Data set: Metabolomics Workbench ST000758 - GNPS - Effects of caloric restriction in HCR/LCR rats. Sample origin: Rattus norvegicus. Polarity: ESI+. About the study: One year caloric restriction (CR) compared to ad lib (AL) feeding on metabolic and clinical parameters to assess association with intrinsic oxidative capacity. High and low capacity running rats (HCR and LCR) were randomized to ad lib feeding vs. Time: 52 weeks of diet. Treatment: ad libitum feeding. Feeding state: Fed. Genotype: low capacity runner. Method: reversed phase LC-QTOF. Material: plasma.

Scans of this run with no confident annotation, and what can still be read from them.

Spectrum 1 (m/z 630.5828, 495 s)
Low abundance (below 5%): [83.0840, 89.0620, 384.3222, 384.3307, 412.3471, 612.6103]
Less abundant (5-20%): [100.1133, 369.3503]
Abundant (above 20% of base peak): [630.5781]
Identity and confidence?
Tentatively the lipid Cer 39:1;O2 (C39H77NO3, [M+Na]+). Another ion of the same compound would help confirm this. Confidence 0.52.

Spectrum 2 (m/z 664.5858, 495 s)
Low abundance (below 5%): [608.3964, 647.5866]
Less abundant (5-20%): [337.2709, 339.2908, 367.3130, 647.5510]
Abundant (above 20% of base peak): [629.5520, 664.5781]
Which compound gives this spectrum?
Neutral losses: H2O + NH3 to 629.5520. Tentative composition C41H78NO5+.

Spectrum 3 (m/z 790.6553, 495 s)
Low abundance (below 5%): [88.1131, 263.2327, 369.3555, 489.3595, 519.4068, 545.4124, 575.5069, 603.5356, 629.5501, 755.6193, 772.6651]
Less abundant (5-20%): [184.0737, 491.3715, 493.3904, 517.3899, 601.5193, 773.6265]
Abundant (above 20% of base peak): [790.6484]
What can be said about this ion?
Neutral losses: H2O + NH3 to 755.6193. By mass alone: 88.1131 C5H14N+.

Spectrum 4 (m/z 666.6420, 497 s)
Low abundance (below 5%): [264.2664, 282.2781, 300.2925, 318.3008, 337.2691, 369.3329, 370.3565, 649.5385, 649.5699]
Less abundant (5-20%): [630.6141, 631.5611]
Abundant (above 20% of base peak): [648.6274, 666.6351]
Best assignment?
Probably Cer 42:1;O3, C42H83NO4, as [M+H]+. A better scan would help confirm this. Confidence 0.80.

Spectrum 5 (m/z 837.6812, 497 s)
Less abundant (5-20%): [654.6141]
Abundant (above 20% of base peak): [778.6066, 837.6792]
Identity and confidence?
Neutral losses: C3H9N to 778.6066. Probably SM 42:1;O2, C47H95N2O6P, as [M+Na]+. Confidence 0.84.

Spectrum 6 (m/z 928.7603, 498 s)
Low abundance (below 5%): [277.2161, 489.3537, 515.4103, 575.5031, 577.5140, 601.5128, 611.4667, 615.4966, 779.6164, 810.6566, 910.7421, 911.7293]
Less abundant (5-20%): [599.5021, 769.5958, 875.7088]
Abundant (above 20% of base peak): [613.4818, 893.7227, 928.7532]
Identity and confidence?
Neutral losses: H2O + NH3 to 893.7227. Tentative composition C57H102NO8+.

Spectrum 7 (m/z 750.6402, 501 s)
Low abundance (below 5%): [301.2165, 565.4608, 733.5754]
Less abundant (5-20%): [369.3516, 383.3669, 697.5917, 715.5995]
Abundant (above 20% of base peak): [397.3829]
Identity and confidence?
Tentative formulas, best first: C49H84NO4+, score 0.30.

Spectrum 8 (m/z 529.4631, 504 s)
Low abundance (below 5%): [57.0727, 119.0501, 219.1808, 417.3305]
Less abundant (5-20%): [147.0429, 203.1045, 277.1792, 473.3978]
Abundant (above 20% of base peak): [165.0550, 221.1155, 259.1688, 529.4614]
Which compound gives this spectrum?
[M+H]+ of C35H60O3; a weak lead is CCCCCCCCCCCCCCCCCCOC(=O)C=Cc1cc(C(C)(C)C)c(O)c(C(C)(C)C)c1 or something close to it. Confidence 0.67.
Candidates for C35H60O3 [M+H]+, with the chance of each: CCCCCCCCCCCCCCCCCCOC(=O)C=Cc1cc(C(C)(C)C)c(O)c(C(C)(C)C)c1: 67%; other: 33%

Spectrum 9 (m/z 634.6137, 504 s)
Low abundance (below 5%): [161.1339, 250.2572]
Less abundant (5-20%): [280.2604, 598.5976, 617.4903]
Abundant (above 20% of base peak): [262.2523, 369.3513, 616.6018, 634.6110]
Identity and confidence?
Tentatively the lipid Cer 41:2;O2 (C41H79NO3, [M+H]+). Confidence 0.60.

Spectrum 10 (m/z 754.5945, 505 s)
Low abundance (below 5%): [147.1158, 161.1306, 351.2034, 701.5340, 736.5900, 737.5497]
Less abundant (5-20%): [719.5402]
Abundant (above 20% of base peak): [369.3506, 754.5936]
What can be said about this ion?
Likely formula C47H76O6 ([M+NH4]+, ion C47H80NO6+). Likely class: Steroids and steroid derivatives. A better scan would help confirm this. Confidence 0.87.
Candidates for C47H76O6 [M+NH4]+, with the chance of each: CCCCCC(C=CC1C2CC(OO2)C1CC=CCCCC(=O)OC1CCC2(C)C(=CCC3C2CCC2(C)C(C(C)CCCC(C)C)CCC32)C1)OO: 7%; CCCCCC(O)C=CC1C(=O)CC(O)C1CC(=O)CCCCC(=O)OC1CCC2(C)C(=CCC3C2CCC2(C)C(C(C)CCCC(C)C)CCC32)C1 (in silico): 7%; CCCCCC=CCC(C=CC1C2CC(OO2)C1CCCC(=O)OC1CCC2(C)C(=CCC3C2CCC2(C)C(C(C)CCCC(C)C)CCC32)C1)OO: 5%; CCCCCC=CC=CC1CC(C(CC=CCCCC(=O)OC2CCC3(C)C(=CCC4C3CCC3(C)C(C(C)CCCC(C)C)CCC43)C2)OO)OO1: 4%; other: 77%

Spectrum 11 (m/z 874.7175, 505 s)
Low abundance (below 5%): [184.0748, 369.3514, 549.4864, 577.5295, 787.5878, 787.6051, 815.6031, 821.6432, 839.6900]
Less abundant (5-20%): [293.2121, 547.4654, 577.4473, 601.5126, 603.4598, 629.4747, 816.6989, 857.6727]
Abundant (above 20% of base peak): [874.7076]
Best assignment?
The ion is C53H96NO8+. Likely class: Glycerolipids. A better scan would help confirm this. Confidence 0.93.

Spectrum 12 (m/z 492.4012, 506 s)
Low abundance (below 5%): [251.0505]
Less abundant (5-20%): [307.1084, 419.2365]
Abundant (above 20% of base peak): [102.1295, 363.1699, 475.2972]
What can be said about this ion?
Tentative composition C30H54NO4+. A better scan would help confirm this. Much of the strong signal is not assigned to this ion.

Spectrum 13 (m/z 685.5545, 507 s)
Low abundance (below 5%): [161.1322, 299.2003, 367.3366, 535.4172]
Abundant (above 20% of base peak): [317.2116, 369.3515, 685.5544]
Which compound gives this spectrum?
Tentative composition C47H73O3+. Confidence 0.57.
Candidates, with the chance of each: CCCCCC(O)C=CC1C(=O)C=CC1CC=CCCCC(=O)OC1CCC2(C)C(=CCC3C2CCC2(C)C(C(C)CCCC(C)C)CCC32)C1 as [M+H-H2O]+: 12%; CCCCCC=CC=C1C(=O)C=CC1CC=CCCCC(=O)OC1CCC2(C)C(=CCC3C2CCC2(C)C(C(C)CCCC(C)C)CCC32)C1 as [M+H]+ (in silico): 5%; CCCCCC(O)C=CC1C(O)CC(=O)C1CC=CCCCC(=O)OC1CCC2(C)C(=CCC3C2CCC2(C)C(C(C)CCCC(C)C)CCC32)C1 as [M+H-2H2O]+: 5%; other: 78%

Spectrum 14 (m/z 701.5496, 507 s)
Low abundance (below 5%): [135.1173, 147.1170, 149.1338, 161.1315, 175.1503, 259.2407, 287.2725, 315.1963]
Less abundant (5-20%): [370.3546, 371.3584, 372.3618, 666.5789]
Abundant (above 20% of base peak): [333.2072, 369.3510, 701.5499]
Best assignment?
Peaks explained: 369.3510 C27H45+, 333.2072 C20H29O4+, 315.1963 C20H27O3+. Tentative composition C47H73O4+. Confidence 0.58.
Candidates for C47H72O4 [M+H]+, with the chance of each: CCCCC1CCC(c2ccc(OC(=O)CCC(=O)OC3CCC4(C)C(=CCC5C4CCC4(C)C(C(C)CCCC(C)C)CCC54)C3)cc2)CC1: 8%; CC(C)CCCC(C)C1CCC2C3CC=C4CC(OC(=O)CCCC=CCC5C=CC(=O)C5=CC=CCCCCCO)CCC4(C)C3CCC12C (in silico): 7%; other: 85%

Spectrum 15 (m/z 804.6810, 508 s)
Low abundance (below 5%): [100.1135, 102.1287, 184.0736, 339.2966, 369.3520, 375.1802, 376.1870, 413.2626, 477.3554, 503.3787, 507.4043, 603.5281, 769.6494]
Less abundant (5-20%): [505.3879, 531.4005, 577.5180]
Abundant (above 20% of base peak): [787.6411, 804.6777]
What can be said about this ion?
Neutral losses: H2O + NH3 to 769.6494. By mass alone: 102.1287 C6H16N+, 100.1135 C6H14N+.

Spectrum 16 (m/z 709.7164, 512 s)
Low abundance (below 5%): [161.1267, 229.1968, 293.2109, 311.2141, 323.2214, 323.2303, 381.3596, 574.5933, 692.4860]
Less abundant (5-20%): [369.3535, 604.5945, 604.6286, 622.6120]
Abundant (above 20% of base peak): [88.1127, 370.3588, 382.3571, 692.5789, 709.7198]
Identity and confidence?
By mass alone: 88.1127 C5H14N+. Tentative formulas, best first: C45H93N2O3+, score 0.13.

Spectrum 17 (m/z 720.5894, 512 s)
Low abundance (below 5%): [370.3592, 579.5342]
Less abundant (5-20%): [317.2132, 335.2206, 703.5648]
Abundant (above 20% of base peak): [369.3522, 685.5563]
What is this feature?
Neutral losses: NH3 to 703.5648, H2O + NH3 to 685.5563. [M+NH4]+ of C47H74O4; best candidate, uncertain: CCCCCC(O)C=CC1C(=O)C=CC1CC=CCCCC(=O)OC1CCC2(C)C(=CCC3C2CCC2(C)C(C(C)CCCC(C)C)CCC32)C1. Likely class: Steroids and steroid derivatives. Confidence 0.61.
Candidates for C47H74O4 [M+NH4]+, with the chance of each: CCCCCC(O)C=CC1C(=O)C=CC1CC=CCCCC(=O)OC1CCC2(C)C(=CCC3C2CCC2(C)C(C(C)CCCC(C)C)CCC32)C1: 61%; other: 39%

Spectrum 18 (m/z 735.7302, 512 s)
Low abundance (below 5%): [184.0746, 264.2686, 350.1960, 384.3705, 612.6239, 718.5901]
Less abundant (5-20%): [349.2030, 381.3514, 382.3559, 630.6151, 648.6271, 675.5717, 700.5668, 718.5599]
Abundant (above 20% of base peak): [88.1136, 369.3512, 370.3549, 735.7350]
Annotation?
By mass alone: 88.1136 C5H14N+. Tentative formulas, best first: C47H95N2O3+, score 0.08.

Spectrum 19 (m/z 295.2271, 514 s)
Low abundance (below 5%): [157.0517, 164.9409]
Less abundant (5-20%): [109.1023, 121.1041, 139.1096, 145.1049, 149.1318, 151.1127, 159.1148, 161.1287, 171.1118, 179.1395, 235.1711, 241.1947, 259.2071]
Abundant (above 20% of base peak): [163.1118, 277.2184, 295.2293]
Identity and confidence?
Neutral losses: H2O to 277.2184, 2 H2O to 259.2071. Likely formula C18H30O3 ([M+H]+, ion C18H31O3+). Confidence 0.90.

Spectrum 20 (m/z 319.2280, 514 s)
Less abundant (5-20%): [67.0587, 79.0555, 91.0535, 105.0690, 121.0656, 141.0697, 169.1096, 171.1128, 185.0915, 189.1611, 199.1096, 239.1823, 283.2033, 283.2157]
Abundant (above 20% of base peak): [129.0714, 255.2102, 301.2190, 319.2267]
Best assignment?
Neutral losses: H2O to 301.2190. Likely formula C20H30O3 ([M+H]+, ion C20H31O3+). Confidence 0.83.

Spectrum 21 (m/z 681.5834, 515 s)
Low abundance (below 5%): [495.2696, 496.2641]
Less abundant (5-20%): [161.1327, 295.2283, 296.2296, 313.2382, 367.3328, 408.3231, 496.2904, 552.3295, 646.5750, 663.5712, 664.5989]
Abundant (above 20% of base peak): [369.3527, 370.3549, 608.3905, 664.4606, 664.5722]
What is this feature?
Tentative composition C45H77O4+.

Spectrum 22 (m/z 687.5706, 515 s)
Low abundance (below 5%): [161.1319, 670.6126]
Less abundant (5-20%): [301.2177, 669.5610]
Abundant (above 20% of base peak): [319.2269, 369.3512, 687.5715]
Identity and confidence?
Tentative composition C47H75O3+. Another ion of the same compound would help confirm this. Confidence 0.70.

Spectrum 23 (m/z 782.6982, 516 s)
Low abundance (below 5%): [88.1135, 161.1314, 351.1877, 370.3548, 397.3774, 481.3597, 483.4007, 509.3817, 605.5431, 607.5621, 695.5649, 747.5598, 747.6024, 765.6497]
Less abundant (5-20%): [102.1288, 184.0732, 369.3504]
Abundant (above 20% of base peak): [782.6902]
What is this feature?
By mass alone: 102.1288 C6H16N+, 88.1135 C5H14N+.

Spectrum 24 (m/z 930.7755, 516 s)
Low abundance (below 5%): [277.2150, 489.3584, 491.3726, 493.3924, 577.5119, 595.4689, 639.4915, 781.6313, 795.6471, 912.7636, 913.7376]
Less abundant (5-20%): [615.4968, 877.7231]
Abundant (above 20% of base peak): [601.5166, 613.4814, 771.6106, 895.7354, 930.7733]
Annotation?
Fragments: 895.7354 C57H99O7+, 771.6106 C48H83O7+, 613.4814 C39H65O5+, 601.5166 C39H69O4+. Likely formula C57H100O8 ([M+NH4]+, ion C57H104NO8+). Likely class: Glycerolipids. Confidence 0.94.

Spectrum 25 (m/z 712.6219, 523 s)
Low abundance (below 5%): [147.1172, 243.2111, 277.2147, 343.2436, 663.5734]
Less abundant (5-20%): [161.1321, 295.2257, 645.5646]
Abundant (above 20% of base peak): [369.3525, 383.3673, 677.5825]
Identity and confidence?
Tentative composition C46H82NO4+. Confidence 0.65.
Candidates for C46H78O4 [M+NH4]+, with the chance of each: CCCCCCCCC=CCCCCCCCC(=O)OC(=O)OC1CCC2(C)C(=CCC3C2CCC2(C)C(C(C)CCCC(C)C)CCC32)C1: 26%; CCCCCC=CC=CC(CCCCCCCC(=O)OC1CCC2(C)C(=CCC3C2CCC2(C)C(C(C)CCC(C)C(C)C)CCC32)C1)OO (in silico): 4%; other: 70%
